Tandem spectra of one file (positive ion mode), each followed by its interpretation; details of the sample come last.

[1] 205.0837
119.0856 : 5% C9H11+
120.9670 : 5%
131.0852 : 6% C10H11+
145.1017 : 6%
147.0416 : 75% C7H8NaO2+
148.0449 : 5%
153.1645 : 5%
158.1547 : 7%
159.0803 : 6%
159.1167 : 6%
163.0757 : 9% C10H11O2+
177.0904 : 6%
178.0497 : 20%
205.0825 : 100% C10H14NaO3+ precursor
Interpretation: Ion formula probably C10H14NaO3+. Confidence 0.73. RT = 1.2 min.
Ranked candidates for C10H14O3 [M+Na]+: 9% 2,2,6-trimethyl-7,7a-dihydro-3aH-1,3-benzodioxol-4-one, CC1=CC(=O)C2OC(C)(C)OC2C1; 7% 2,2-dimethyl-4,4a,8,8a-tetrahydro-1,3-benzodioxin-5-one, CC1(C)OCC2C(=O)C=CCC2O1; 6% 5-[(4S)-2,2-dimethyl-1,3-dioxolan-4-yl]penta-2,4-dienal, CC1(C)OCC(C=CC=CC=O)O1; 4% 2,2,3a-trimethyl-4,7a-dihydro-1,3-benzodioxol-5-one, CC1(C)OC2C=CC(=O)CC2(C)O1; 3% 2,2,7a-trimethyl-3a,4-dihydro-1,3-benzodioxol-5-one, CC1(C)OC2CC(=O)C=CC2(C)O1; 71% none of these

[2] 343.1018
50.9921 : 4%
97.0283 : 37% C5H5O2+
162.1620 : 5%
175.1191 : 5%
181.0493 : 100% C9H9O4+
193.0489 : 6% C10H9O4+
285.0057 : 5%
312.9996 : 8%
Interpretation: Ion formula probably C15H19O9+. Confidence 0.76. RT = 1.1 min

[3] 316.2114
84.0809 : 4% C5H10N+
85.0650 : 7% C5H9O+
99.0443 : 7% C5H7O2+
123.0441 : 4% C7H7O2+
159.0653 : 29% C7H11O4+
165.0547 : 19% C9H9O3+
176.0916 : 24% C7H14NO4+
216.1231 : 99% C10H18NO4+
316.2114 : 100% C16H30NO5+ precursor
Interpretation: [M+H]+ of C16H29NO5; best candidate, uncertain: COC(=O)CCC(=O)OCCN1C(C)(C)CC(O)CC1(C)C. Confidence 0.64. RT = 1.3 min.
Ranked candidates for C16H29NO5 [M+H]+: 64% COC(=O)CCC(=O)OCCN1C(C)(C)CC(O)CC1(C)C; 6% C=C(CC(=O)OC)OOCCN1C(C)(C)CC(O)CC1(C)C; 3% COC(=O)CCC(=O)OCCN1C(C)(C)CCC(O)C1(C)C; 27% none of these

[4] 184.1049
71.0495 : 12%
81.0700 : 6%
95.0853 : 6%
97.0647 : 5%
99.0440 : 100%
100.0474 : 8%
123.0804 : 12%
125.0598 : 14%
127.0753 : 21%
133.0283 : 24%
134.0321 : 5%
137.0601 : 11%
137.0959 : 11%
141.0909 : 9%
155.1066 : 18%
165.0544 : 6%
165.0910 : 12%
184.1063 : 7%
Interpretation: The ion is C10H15O3+. What was isolated is the M+1 isotope of that ion. Confidence 0.98. RT = 1.3 min

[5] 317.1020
123.0445 : 30% C7H7O2+
128.0700 : 5%
130.0865 : 5%
147.0440 : 16% C9H7O2+
153.0549 : 5% C8H9O3+
165.0545 : 100% C9H9O3+
317.1044 : 14% C17H17O6+ precursor
Interpretation: Likely formula C17H16O6 ([M+H]+, ion C17H17O6+). Confidence 0.86. RT = 1.1 min

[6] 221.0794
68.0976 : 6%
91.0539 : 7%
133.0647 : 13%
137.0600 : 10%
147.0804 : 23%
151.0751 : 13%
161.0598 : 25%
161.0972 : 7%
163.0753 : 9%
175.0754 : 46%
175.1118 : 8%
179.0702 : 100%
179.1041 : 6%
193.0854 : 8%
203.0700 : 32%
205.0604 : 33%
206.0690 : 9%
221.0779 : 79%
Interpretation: Mass differences fit H2O to 203.0700, C2H2O to 179.0702, C2H2O3 to 147.0804. Low-mass fragments fit 137.0600 C8H9O2+, 91.0539 C7H7+. RT = 1.2 min

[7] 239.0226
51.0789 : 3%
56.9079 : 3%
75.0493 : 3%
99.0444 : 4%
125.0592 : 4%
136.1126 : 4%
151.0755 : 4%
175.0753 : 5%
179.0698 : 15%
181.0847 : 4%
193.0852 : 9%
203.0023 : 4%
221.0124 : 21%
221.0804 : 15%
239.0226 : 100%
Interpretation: Mass differences fit H2O to 221.0124, 2 H2O to 203.0023. Low-mass fragments fit 99.0444 C5H7O2+. RT = 1.3 min

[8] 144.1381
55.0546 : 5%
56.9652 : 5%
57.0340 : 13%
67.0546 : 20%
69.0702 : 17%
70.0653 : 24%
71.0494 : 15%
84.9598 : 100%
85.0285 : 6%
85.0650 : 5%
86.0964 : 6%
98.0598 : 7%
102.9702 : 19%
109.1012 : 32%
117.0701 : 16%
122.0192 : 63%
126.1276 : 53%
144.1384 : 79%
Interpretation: Likely formula C8H17NO ([M+H]+, ion C8H18NO+). RT = 1.3 min

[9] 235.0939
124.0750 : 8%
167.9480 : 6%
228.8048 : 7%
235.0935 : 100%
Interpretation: Ion formula probably C11H16NaO4+. Another ion of the same compound would help confirm this. RT = 1.2 min

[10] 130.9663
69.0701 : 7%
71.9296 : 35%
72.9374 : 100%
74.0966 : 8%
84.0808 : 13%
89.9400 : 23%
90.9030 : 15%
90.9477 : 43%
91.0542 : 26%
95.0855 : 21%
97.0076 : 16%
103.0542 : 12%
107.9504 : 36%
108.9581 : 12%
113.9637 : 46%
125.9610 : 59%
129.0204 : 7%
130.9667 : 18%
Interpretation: Likely inorganic or metal-containing ion. Confidence 0.80. RT = 1.2 min

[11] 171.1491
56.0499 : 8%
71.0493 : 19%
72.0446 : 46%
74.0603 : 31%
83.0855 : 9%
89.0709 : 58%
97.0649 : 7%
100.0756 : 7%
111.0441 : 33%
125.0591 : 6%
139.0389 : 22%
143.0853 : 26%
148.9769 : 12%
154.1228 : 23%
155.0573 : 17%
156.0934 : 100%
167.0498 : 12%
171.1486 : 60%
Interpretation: Likely formula C9H18N2O ([M+H]+, ion C9H19N2O+). RT = 1.1 min

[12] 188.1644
118.0651 : 14%
129.0909 : 100% C7H13O2+
144.0804 : 10%
146.0600 : 56%
170.0600 : 5%
188.1644 : 11% C10H22NO2+ precursor
Interpretation: Likely formula C10H22NO2 ([M]+, ion C10H22NO2+). Class: Organonitrogen compounds. A better scan would help confirm this. Confidence 0.83. RT = 1.4 min.
Ranked candidates for C10H22NO2 [M]+: 33% trimethyl-[2-(3-methylbutanoyloxy)ethyl]azanium, CC(C)CC(=O)OCC[N+](C)(C)C; 5% trimethyl(2-pentanoyloxyethyl)azanium, CCCCC(=O)OCC[N+](C)(C)C; 62% none of these

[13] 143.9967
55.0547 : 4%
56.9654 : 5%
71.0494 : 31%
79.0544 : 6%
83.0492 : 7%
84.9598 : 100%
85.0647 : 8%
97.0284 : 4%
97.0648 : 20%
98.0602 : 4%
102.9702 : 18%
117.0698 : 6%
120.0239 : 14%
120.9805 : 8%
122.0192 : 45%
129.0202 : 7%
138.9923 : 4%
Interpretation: Likely inorganic or metal-containing ion. A better scan would help confirm this. Confidence 0.78. RT = 1.2 min

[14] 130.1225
56.0499 : 16% C3H6N+
57.0704 : 13% C4H9+
67.0546 : 26% C5H7+
69.0702 : 29% C5H9+
71.0495 : 22% C4H7O+
71.9296 : 30%
72.9375 : 15%
84.0446 : 12%
84.0809 : 18% C5H10N+
89.9398 : 24%
91.0544 : 13%
95.0856 : 100% C7H11+
97.0077 : 24%
103.0545 : 12%
107.9504 : 36%
112.1124 : 14% C7H14N+
125.9610 : 49%
130.1227 : 84% C7H16NO+ precursor
Interpretation: Likely formula C7H15NO ([M+H]+, ion C7H16NO+). Confidence 0.72. RT = 1.1 min

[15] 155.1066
71.0495 : 28% C4H7O+
72.9374 : 56%
81.0700 : 32% C6H9+
83.0493 : 16% C5H7O+
90.9478 : 17%
95.0491 : 42% C6H7O+
95.0855 : 30% C7H11+
97.0648 : 70% C6H9O+
99.0441 : 100% C5H7O2+
109.0648 : 26% C7H9O+
111.0441 : 98% C6H7O2+
113.9637 : 74%
123.0440 : 24%
127.0389 : 26%
129.0547 : 27%
131.9743 : 43%
140.0468 : 54%
155.1066 : 58% C9H15O2+ precursor
Interpretation: Likely formula C9H14O2 ([M+H]+, ion C9H15O2+). Confidence 0.85. RT = 1.3 min

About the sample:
Organism: Homo sapiens
Acquired on: Q Exactive
Material: stool
Method: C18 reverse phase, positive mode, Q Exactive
Extract: ethanol-water (9:1)
Treatment: sleep restriction/sleep loss
Time: visit 2
Project: ONR Primary - Stool
MassIVE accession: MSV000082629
